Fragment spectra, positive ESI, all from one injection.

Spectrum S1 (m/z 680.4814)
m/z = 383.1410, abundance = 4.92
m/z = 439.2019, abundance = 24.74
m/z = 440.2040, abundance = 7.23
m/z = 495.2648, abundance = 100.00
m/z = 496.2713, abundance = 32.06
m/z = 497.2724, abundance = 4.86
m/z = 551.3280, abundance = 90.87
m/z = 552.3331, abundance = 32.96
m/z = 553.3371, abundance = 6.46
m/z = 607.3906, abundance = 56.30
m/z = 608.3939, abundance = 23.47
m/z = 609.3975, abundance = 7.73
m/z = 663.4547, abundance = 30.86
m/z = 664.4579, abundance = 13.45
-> Tentative composition C42H67NO4P+. RT = 615 s

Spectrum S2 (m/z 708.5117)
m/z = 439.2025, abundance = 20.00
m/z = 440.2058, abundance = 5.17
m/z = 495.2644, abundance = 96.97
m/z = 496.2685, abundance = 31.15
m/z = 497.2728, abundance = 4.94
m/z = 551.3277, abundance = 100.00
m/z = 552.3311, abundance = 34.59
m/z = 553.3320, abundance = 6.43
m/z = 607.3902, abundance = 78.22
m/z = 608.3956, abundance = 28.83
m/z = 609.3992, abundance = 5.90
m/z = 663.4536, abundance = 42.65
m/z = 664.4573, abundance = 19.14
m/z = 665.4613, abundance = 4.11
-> Tentative formulas, best first: C37H75NO9P+ 0.12. RT = 616 s

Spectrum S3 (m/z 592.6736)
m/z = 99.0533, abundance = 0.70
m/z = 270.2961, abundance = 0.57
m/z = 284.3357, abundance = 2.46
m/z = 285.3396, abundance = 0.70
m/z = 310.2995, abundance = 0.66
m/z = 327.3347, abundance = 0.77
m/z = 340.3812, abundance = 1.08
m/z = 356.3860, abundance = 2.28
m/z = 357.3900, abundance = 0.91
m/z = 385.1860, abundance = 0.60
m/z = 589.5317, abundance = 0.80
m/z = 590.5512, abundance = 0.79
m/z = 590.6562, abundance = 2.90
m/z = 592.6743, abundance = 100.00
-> The ion is C41H86N+. A better scan would help confirm this. RT = 618 s

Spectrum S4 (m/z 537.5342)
m/z = 281.2966, abundance = 14.81, label = C18H37N2+
m/z = 282.2793, abundance = 100.00, label = C18H36NO+
m/z = 283.2824, abundance = 20.96
m/z = 299.3057, abundance = 15.01, label = C18H39N2O+
m/z = 300.3093, abundance = 2.92
-> [M+H]+ of C34H68N2O2; a weak lead is N-[2-(hexadecanoylamino)ethyl]hexadecanamide, CCCCCCCCCCCCCCCC(=O)NCCNC(=O)CCCCCCCCCCCCCCC or something close to it. Class: Fatty Acyls. RT = 623 s.
Ranked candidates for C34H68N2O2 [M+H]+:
  0.68 N-[2-(hexadecanoylamino)ethyl]hexadecanamide, CCCCCCCCCCCCCCCC(=O)NCCNC(=O)CCCCCCCCCCCCCCC
  0.32 something else

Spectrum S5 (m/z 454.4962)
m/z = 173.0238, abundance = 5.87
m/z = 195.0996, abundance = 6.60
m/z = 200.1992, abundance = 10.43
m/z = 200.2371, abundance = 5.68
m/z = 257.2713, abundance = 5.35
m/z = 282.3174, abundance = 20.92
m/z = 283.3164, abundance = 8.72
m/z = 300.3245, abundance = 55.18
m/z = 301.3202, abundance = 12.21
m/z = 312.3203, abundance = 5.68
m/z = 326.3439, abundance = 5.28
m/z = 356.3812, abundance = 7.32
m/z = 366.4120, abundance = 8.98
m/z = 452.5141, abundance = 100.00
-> Tentative composition C30H64NO+. RT = 635 s

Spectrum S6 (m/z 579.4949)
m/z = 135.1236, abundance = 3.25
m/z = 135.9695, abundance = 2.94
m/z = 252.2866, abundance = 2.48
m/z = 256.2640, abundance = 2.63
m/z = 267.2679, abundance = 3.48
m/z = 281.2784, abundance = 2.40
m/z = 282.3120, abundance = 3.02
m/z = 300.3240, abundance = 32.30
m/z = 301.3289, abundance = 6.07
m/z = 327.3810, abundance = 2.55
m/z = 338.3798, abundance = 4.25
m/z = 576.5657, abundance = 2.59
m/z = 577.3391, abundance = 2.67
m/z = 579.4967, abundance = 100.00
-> Tentative composition C34H68NaO5+. Another ion of the same compound would help confirm this. RT = 637 s

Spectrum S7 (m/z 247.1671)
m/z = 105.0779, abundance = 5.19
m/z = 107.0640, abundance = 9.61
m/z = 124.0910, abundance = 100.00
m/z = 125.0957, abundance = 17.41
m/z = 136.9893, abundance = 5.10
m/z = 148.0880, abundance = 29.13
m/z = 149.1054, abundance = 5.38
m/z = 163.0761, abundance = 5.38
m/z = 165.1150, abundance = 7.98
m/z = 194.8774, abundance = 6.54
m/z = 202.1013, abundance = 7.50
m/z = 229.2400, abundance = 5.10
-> Tentative composition C12H19N6+. A better scan would help confirm this. Some main peaks are unassigned, so the spectrum may be mixed. RT = 638 s

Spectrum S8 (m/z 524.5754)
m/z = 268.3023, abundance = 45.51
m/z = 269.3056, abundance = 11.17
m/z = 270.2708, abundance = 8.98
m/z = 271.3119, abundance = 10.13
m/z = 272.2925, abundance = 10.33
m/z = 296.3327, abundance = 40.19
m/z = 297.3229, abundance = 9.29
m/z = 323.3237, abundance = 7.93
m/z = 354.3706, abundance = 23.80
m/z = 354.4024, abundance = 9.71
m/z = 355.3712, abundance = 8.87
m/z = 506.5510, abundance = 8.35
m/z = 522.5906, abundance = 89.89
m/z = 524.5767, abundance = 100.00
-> Tentative composition C35H74NO+. RT = 649 s

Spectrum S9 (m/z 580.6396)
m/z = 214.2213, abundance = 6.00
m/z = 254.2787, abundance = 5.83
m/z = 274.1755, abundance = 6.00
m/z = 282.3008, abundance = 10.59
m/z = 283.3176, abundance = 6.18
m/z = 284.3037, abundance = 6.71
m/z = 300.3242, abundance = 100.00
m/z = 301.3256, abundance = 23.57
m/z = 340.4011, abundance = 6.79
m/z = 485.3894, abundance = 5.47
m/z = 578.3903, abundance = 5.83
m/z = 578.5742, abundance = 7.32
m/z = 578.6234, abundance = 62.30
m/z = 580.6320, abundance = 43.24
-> Tentative composition C39H82NO+. A better scan would help confirm this. RT = 655 s

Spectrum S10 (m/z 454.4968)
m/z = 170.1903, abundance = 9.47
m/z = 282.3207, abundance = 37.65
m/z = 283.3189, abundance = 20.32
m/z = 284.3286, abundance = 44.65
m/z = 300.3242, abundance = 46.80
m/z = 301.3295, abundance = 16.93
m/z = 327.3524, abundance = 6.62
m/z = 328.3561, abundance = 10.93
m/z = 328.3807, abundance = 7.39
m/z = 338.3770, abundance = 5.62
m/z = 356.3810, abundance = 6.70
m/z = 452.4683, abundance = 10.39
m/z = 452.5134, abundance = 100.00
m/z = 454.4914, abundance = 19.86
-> Tentative composition C30H64NO+. A better scan would help confirm this. Some main peaks are unassigned, so the spectrum may be mixed. RT = 667 s

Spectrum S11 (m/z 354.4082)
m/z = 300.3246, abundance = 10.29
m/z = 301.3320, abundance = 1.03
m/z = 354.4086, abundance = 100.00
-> Tentative composition C24H52N+. A better scan would help confirm this. RT = 670 s

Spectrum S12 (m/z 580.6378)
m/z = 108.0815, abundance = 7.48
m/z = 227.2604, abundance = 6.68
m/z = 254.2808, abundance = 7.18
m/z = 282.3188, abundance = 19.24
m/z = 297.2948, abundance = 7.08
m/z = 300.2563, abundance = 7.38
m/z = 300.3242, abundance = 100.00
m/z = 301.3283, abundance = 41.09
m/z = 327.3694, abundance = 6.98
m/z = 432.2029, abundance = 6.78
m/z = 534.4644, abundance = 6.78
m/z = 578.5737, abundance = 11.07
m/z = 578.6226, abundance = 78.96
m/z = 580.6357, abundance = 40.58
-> Tentative composition C39H82NO+. RT = 679 s

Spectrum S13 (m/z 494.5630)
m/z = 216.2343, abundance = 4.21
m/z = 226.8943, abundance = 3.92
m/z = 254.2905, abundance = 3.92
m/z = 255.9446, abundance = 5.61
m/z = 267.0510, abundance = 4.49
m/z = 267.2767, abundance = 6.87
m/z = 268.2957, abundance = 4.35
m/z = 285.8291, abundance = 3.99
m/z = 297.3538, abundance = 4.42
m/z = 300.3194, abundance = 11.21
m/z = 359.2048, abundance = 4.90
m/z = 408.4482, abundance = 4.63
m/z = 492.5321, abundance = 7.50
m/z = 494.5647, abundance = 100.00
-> Tentative composition C34H72N+. A better scan would help confirm this. RT = 680 s

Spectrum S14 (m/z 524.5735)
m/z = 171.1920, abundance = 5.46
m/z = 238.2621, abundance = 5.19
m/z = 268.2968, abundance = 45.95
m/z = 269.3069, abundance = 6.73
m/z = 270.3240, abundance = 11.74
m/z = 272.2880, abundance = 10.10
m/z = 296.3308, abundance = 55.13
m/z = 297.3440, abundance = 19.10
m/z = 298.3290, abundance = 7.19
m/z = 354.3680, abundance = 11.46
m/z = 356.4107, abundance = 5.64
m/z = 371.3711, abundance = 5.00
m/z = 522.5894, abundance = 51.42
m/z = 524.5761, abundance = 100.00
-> Tentative composition C35H74NO+. A better scan would help confirm this. RT = 681 s

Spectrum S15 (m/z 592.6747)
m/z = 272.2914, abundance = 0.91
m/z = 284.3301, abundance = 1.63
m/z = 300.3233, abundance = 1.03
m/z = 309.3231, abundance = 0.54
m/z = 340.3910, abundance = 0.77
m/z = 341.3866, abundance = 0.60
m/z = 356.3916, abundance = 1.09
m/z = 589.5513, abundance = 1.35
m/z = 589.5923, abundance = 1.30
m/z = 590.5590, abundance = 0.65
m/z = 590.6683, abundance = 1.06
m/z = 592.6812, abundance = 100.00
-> Tentative composition C41H86N+. RT = 686 s

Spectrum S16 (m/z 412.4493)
m/z = 100.1133, abundance = 4.93, label = C6H14N+
m/z = 115.9604, abundance = 3.64
m/z = 140.1427, abundance = 3.48
m/z = 300.3333, abundance = 14.31
m/z = 338.3790, abundance = 4.02, label = C23H48N+ (loss of C4H10O)
m/z = 350.3721, abundance = 3.86
m/z = 351.2442, abundance = 3.81
m/z = 352.3883, abundance = 21.17
m/z = 353.3926, abundance = 10.45
m/z = 394.4413, abundance = 100.00, label = C27H56N+ (loss of H2O)
m/z = 395.4477, abundance = 31.47
m/z = 396.4255, abundance = 4.39
m/z = 410.4682, abundance = 18.86
m/z = 412.4532, abundance = 25.88, label = C27H58NO+ precursor
-> Tentative composition C27H58NO+. A better scan would help confirm this. RT = 687 s

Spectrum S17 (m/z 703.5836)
m/z = 252.2693, abundance = 12.40, label = C17H34N+
m/z = 264.2688, abundance = 22.07, label = C18H34N+
m/z = 265.2558, abundance = 24.48, label = C18H33O+
m/z = 282.2791, abundance = 69.78, label = C18H36NO+
m/z = 283.2844, abundance = 26.42
m/z = 300.2913, abundance = 10.15, label = C18H38NO2+
m/z = 340.2792, abundance = 9.06, label = C24H36O+•
m/z = 355.0704, abundance = 13.55
m/z = 646.6199, abundance = 9.76
m/z = 664.6085, abundance = 12.32
m/z = 665.6294, abundance = 15.88
m/z = 682.6388, abundance = 13.09
m/z = 683.6229, abundance = 14.72
m/z = 703.5855, abundance = 100.00, label = C39H79N2O8+ precursor
-> Tentatively the lipid HexCer 33:1;O2 (C39H75NO8, [M+NH4]+). RT = 689 s

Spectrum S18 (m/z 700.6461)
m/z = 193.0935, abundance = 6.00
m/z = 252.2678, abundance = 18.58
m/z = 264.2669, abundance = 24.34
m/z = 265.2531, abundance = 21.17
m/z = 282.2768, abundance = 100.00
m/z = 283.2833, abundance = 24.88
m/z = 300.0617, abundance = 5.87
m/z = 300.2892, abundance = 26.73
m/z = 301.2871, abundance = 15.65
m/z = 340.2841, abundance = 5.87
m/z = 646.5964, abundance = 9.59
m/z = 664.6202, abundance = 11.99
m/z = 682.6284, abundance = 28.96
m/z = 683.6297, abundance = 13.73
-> Tentative composition C42H86NO6+. RT = 692 s

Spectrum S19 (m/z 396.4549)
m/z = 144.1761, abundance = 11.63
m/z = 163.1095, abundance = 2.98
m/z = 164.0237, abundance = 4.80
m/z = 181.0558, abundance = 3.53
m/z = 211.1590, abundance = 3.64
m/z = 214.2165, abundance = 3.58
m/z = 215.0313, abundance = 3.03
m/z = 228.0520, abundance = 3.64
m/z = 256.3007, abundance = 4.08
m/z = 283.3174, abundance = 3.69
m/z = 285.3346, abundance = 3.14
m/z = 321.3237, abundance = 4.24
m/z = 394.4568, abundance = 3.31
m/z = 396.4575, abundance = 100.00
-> Tentative composition C27H58N+. RT = 694 s

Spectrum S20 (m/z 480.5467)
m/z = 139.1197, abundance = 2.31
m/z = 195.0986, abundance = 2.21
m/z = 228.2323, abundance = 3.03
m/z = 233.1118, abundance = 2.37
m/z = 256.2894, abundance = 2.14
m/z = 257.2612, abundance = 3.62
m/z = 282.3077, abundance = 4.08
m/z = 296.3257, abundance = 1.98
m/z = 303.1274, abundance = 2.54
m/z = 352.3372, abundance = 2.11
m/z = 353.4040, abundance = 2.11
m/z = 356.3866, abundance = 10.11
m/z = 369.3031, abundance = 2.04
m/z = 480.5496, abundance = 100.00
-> Tentative composition C33H70N+. A better scan would help confirm this. RT = 695 s

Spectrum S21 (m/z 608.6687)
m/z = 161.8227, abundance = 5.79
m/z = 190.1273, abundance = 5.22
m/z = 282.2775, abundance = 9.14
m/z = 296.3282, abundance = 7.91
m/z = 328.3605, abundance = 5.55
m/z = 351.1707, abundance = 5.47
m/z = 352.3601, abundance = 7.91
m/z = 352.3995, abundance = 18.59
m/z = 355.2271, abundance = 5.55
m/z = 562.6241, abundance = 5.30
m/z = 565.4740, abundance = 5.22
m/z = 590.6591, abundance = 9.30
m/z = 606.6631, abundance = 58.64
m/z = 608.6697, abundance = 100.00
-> Tentative composition C41H86NO+. RT = 699 s

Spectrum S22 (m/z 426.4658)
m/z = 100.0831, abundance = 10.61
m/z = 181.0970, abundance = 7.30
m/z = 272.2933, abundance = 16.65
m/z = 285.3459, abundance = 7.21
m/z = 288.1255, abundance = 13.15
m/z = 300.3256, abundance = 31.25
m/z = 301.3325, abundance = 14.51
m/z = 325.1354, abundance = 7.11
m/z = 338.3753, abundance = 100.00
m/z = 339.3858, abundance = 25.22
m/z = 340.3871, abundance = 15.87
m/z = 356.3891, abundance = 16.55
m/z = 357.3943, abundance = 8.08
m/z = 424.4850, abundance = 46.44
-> Tentative composition C28H60NO+. A better scan would help confirm this. RT = 711 s

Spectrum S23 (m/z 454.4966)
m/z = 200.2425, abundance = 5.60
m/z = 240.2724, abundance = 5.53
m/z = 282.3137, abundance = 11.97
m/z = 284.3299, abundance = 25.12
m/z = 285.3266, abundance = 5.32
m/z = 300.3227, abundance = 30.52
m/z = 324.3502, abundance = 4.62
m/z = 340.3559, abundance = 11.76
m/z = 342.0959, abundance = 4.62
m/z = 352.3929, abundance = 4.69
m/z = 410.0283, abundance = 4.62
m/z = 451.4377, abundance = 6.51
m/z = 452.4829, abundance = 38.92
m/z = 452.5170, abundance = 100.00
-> Tentative composition C30H64NO+. RT = 712 s

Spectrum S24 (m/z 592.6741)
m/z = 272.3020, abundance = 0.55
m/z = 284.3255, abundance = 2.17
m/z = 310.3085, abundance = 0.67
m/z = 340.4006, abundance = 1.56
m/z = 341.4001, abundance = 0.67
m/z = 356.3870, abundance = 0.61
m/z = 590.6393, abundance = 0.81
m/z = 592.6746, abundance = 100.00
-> Tentative composition C41H86N+. RT = 718 s

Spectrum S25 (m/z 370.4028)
m/z = 142.1639, abundance = 4.81
m/z = 156.1790, abundance = 4.81
m/z = 170.1892, abundance = 5.59
m/z = 198.2236, abundance = 3.65
m/z = 226.2530, abundance = 3.96
m/z = 241.2713, abundance = 3.52
m/z = 282.3151, abundance = 100.00, label = C19H40N+ (loss of C5H12O)
m/z = 283.3207, abundance = 10.10
m/z = 284.3321, abundance = 8.04, label = C19H42N+ (loss of C5H10O)
m/z = 300.3241, abundance = 34.55
m/z = 301.3244, abundance = 10.74
m/z = 338.3744, abundance = 12.46
m/z = 368.4175, abundance = 21.31
m/z = 370.4075, abundance = 13.84, label = C24H52NO+ precursor
-> Tentative composition C24H52NO+. A better scan would help confirm this. RT = 720 s

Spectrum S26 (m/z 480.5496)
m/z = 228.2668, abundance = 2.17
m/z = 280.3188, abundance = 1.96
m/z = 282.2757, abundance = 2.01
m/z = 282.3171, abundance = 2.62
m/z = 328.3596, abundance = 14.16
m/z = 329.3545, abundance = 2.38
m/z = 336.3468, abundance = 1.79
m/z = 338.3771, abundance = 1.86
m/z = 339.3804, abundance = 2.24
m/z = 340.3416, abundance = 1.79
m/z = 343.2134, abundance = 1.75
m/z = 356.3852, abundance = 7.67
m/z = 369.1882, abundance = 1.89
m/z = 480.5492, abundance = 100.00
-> Tentative composition C33H70N+. RT = 725 s

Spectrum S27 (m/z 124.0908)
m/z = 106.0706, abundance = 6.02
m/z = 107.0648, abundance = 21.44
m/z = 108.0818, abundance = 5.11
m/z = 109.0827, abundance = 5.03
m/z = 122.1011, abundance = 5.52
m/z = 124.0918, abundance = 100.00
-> Mass differences fit NH3 to 107.0648. RT = 731 s

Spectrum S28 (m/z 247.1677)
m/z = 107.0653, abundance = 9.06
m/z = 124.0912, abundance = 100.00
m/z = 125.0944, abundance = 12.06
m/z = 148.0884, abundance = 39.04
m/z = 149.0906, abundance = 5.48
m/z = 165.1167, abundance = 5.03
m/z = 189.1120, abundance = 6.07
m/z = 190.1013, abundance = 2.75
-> Tentative composition C12H19N6+. Another ion of the same compound would help confirm this. Some main peaks are unassigned, so the spectrum may be mixed. RT = 733 s

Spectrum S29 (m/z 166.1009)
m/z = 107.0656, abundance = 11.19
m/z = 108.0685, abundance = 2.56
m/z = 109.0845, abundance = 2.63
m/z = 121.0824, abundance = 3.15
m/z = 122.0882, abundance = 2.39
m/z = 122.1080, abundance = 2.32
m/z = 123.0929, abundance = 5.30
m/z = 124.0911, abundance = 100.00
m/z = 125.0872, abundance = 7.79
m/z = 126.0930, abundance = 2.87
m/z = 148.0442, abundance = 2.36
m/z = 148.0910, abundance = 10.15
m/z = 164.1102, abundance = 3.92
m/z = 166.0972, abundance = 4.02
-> Mass differences fit H2O to 148.0910, C2H2O to 124.0911. RT = 733 s

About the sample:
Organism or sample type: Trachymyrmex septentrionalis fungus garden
Mass spectrometer: maXis
Sample metadata: time: day 4; material: fungus garden; treatment: Trichoderma sp. JKS1884; extract: dichloromethane:methanol 2:1
Dataset: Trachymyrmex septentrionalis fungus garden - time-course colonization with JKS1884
